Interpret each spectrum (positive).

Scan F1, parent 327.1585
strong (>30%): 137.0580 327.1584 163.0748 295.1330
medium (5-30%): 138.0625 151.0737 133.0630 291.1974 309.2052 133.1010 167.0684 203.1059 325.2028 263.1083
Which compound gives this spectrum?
Composition C20H23O4+; not identified further. Some main peaks are unassigned, so the spectrum may be mixed. tR 205 s.

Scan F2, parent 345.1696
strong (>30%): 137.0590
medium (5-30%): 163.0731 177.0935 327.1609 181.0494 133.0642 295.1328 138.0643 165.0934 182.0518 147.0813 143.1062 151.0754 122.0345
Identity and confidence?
[M+H-H2O]+ of C20H26O6; best candidate, uncertain: Secoisolariciresinol, COc1cc(CC(CO)C(CO)Cc2ccc(O)c(OC)c2)ccc1O. Confidence 0.55. tR 208 s.
Ranked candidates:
- Secoisolariciresinol, COc1cc(CC(CO)C(CO)Cc2ccc(O)c(OC)c2)ccc1O as [M+H-H2O]+, p=0.55
- 3,4-Divanillyltetrahydrofuran, COc1cc(CC2COCC2Cc2ccc(O)c(OC)c2)ccc1O as [M+H]+, p=0.20
- other, p=0.25
Peaks:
- 133.0642: C9H9O+
- 137.0590: C8H9O2+
- 143.1062: C8H15O2+
- 147.0813: C10H11O+
- 151.0754: C9H11O2+
- 181.0494: C9H9O4+
- 295.1328: C19H19O3+
- 327.1609: C20H23O4+

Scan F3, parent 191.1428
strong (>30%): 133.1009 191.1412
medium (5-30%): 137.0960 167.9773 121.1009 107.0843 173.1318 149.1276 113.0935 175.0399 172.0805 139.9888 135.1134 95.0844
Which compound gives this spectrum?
Losses from the precursor: H2O to 173.1318. Candidate ion formulas, none certain: C13H19O+ (35% of fragment height). If C13H19O+: assigned ions: 173.1318 C13H17+, 137.0960 C9H13O+, 133.1009 C10H13+, 121.1009 C9H13+. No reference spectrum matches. tR 210 s.

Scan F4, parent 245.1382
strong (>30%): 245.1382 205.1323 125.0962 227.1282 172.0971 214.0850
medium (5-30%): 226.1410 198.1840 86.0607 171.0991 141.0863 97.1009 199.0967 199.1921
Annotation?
Ion formula probably C12H21O5+. A better scan would help confirm this. Some main peaks are unassigned, so the spectrum may be mixed. tR 210 s.

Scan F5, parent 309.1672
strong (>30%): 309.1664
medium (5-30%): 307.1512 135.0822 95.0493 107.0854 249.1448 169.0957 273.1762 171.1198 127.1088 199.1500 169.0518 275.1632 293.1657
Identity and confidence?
Ion formula probably C15H26NaO5+. A better scan would help confirm this. tR 210 s.

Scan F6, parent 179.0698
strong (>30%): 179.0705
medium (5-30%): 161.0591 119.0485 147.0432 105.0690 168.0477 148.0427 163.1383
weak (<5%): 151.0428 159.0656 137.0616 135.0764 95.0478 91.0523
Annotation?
Tentatively Coniferyl aldehyde, COc1cc(C=CC=O)ccc1O or a related isomer (C10H10O3, [M+H]+). Confidence 0.57. tR 211 s.
Ranked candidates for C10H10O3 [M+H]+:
- 3-(3-hydroxy-4-methoxyphenyl)prop-2-enal, COc1ccc(C=CC=O)cc1O, p=0.18
- Coniferyl aldehyde, COc1cc(C=CC=O)ccc1O, p=0.07
- 3-(3-hydroxy-2-methoxyphenyl)prop-2-enal, COc1c(O)cccc1C=CC=O, p=0.04
- other, p=0.71
Peaks:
- 105.0690: C8H9+
- 119.0485: C8H7O+
- 147.0432: C9H7O2+
- 161.0591: C10H9O2+
- 179.0705: C10H11O3+ precursor

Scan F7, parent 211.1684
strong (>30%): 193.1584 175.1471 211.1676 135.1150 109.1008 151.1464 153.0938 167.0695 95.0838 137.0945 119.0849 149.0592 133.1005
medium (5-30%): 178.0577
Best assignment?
Ion formula probably C13H23O2+. tR 213 s.

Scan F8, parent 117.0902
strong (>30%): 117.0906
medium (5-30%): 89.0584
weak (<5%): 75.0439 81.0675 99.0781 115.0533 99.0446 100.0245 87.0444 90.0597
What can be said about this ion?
Losses from the precursor: C2H4 to 89.0584, C3H6 to 75.0439. Small ions: 87.0444 C4H7O2+, 75.0439 C3H7O2+. No confident formula. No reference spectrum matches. tR 213 s.

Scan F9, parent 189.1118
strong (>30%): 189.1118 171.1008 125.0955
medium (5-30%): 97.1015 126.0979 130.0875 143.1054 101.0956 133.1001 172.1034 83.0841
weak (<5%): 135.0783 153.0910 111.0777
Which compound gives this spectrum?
Composition C9H17O4+; not identified further. A better scan would help confirm this. Confidence 0.98. tR 213 s.
Ranked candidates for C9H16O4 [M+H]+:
- Azelaic acid, O=C(O)CCCCCCCC(=O)O, p=0.21
- other, p=0.79
Peaks:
- 97.1015: C7H13+
- 101.0956: C6H13O+
- 125.0955: C8H13O+
- 153.0910: C9H13O2+
- 171.1008: C9H15O3+
- 189.1118: C9H17O4+ precursor

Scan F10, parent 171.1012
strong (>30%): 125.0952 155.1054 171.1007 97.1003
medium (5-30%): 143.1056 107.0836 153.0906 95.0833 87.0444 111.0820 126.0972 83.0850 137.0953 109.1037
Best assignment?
Composition C9H15O3+; not identified further. A better scan would help confirm this. Confidence 0.98. tR 214 s.
Peaks:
- 83.0850: C6H11+
- 87.0444: C4H7O2+
- 97.1003: C7H13+
- 125.0952: C8H13O+
- 153.0906: C9H13O2+
- 171.1007: C9H15O3+ precursor

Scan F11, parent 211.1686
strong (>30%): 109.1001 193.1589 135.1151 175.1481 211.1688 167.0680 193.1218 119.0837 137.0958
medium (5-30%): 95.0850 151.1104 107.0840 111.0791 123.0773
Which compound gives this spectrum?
Composition C13H23O2+; not identified further. A better scan would help confirm this. tR 214 s.

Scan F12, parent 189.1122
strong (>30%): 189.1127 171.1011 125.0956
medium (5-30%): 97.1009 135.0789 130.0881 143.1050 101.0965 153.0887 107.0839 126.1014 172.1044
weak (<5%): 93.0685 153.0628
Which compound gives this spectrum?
Composition C9H17O4+; not identified further. A better scan would help confirm this. Confidence 0.98. tR 215 s.
Ranked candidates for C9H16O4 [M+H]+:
- Azelaic acid, O=C(O)CCCCCCCC(=O)O, p=0.21
- other, p=0.79
Peaks:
- 97.1009: C7H13+
- 101.0965: C6H13O+
- 125.0956: C8H13O+
- 171.1011: C9H15O3+
- 189.1127: C9H17O4+ precursor

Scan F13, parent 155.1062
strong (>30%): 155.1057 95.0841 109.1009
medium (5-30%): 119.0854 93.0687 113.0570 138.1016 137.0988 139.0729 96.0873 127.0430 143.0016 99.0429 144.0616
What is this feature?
Composition C9H15O2+; not identified further. tR 216 s.

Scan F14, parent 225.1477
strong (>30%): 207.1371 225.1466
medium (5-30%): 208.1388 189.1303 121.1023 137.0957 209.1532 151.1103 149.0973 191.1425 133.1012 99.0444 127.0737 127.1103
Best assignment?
Losses from the precursor: H2O to 207.1371. Candidate ion formulas, none certain: C13H21O3+ (45% of fragment height). If C13H21O3+: peaks explained: 207.1371 C13H19O2+, 137.0957 C9H13O+, 133.1012 C10H13+, 99.0444 C5H7O2+. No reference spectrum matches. tR 216 s.

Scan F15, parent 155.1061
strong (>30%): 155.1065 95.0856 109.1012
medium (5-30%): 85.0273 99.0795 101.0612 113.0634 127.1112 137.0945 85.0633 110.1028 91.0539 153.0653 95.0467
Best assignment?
Composition C9H15O2+; not identified further. A better scan would help confirm this. tR 217 s.

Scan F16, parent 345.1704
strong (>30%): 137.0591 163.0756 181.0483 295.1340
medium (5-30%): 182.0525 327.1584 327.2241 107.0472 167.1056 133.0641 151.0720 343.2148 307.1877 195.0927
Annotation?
Composition C20H25O5+; not identified further. tR 218 s.

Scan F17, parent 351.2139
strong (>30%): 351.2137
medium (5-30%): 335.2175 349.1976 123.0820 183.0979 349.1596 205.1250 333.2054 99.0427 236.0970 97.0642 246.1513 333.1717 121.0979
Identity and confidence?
Ion formula probably C18H32NaO5+. Another ion of the same compound would help confirm this. tR 219 s.

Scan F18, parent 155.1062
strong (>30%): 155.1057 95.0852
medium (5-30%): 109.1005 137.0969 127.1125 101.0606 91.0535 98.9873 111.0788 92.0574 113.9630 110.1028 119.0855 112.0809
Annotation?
Ion C9H15O2+, likely [M+H]+ of C9H14O2; structure open. Class: Lactones. Confidence 0.90. tR 219 s.
Ranked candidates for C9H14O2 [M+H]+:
- 5-pent-1-enyloxolan-2-one, CCCC=CC1CCC(=O)O1, p=0.15
- 5-(3-methylbut-1-enyl)oxolan-2-one, CC(C)C=CC1CCC(=O)O1, p=0.03
- other, p=0.82
Peaks:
- 91.0535: C7H7+
- 95.0852: C7H11+
- 101.0606: C5H9O2+
- 109.1005: C8H13+
- 119.0855: C9H11+
- 127.1125: C8H15O+
- 137.0969: C9H13O+
- 155.1057: C9H15O2+ precursor

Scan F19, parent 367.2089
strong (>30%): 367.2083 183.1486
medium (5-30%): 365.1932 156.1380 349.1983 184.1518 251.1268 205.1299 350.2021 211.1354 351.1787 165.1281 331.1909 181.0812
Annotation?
Losses from the precursor: H2O to 349.1983. Small ions: 165.1281 C11H17O+. No confident formula. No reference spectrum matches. tR 219 s.

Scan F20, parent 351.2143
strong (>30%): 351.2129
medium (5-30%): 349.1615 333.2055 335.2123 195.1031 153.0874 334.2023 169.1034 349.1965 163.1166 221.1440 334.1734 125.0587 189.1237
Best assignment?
Ion formula probably C18H32NaO5+. This spectrum alone may not be enough to confirm it. tR 220 s.

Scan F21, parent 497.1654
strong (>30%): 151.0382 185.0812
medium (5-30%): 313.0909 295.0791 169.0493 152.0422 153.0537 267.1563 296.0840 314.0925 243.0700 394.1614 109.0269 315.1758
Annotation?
Tentatively COc1cc(C(=O)OCC2OC(Oc3cc(OC)c(OC)c(OC)c3)C(O)C(O)C2O)ccc1O or a related isomer (C23H28O12, [M+H]+). Confidence 0.52. tR 221 s.
Ranked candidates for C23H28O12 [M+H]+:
- COc1cc(C(=O)OCC2OC(Oc3cc(OC)c(OC)c(OC)c3)C(O)C(O)C2O)ccc1O, p=0.35
- other, p=0.65
Peaks:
- 151.0382: C8H7O3+
- 153.0537: C8H9O3+
- 169.0493: C8H9O4+
- 185.0812: C9H13O4+
- 243.0700: C7H15O9+
- 313.0909: C14H17O8+

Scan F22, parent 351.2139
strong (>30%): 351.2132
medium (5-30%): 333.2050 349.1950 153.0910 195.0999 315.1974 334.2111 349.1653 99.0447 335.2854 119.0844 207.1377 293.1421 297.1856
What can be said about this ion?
Ion formula probably C18H32NaO5+. This spectrum alone may not be enough to confirm it. tR 221 s.

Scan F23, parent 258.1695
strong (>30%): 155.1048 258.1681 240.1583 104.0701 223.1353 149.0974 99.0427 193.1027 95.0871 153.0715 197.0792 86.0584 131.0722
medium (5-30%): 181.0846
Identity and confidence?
Composition C13H24NO4+; not identified further. A better scan would help confirm this. Some main peaks are unassigned, so the spectrum may be mixed. tR 221 s.

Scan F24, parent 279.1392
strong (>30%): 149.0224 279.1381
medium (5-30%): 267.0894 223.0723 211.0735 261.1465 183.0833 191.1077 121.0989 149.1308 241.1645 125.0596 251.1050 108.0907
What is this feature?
Ion formula probably C19H19O2+. A better scan would help confirm this. Some main peaks are unassigned, so the spectrum may be mixed. tR 222 s.

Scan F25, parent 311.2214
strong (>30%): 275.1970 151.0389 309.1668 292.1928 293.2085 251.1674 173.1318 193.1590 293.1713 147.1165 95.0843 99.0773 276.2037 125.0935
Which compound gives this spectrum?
Ion formula probably C18H31O4+. Some main peaks are unassigned, so the spectrum may be mixed. tR 223 s.

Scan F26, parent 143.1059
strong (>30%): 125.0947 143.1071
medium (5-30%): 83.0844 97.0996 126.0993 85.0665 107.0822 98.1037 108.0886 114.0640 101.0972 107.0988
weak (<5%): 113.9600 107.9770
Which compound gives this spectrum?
Ion formula probably C8H15O2+. A better scan would help confirm this. tR 225 s.

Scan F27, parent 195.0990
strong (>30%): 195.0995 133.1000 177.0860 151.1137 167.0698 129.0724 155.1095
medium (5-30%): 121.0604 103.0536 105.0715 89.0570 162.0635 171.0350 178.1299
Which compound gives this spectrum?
Ion formula probably C9H16NaO3+. A better scan would help confirm this. Some main peaks are unassigned, so the spectrum may be mixed. tR 226 s.

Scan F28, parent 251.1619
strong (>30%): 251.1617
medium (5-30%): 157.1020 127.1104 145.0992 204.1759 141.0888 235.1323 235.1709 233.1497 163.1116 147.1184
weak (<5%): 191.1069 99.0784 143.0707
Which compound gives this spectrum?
Ion formula probably C13H24NaO3+. tR 226 s.

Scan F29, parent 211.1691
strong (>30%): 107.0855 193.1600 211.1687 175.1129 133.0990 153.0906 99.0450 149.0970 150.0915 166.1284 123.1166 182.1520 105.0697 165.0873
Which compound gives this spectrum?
Composition C13H23O2+; not identified further. tR 226 s.

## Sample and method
Listed for the study as a whole: Homo sapiens, environmental samples
Acquired on: maXis
Preparation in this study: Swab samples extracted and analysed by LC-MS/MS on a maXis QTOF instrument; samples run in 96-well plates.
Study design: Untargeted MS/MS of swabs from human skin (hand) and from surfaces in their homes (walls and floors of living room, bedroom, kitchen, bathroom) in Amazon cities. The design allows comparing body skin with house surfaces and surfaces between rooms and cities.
Material: house floor surface
Study: Amazon skin and environmental samples
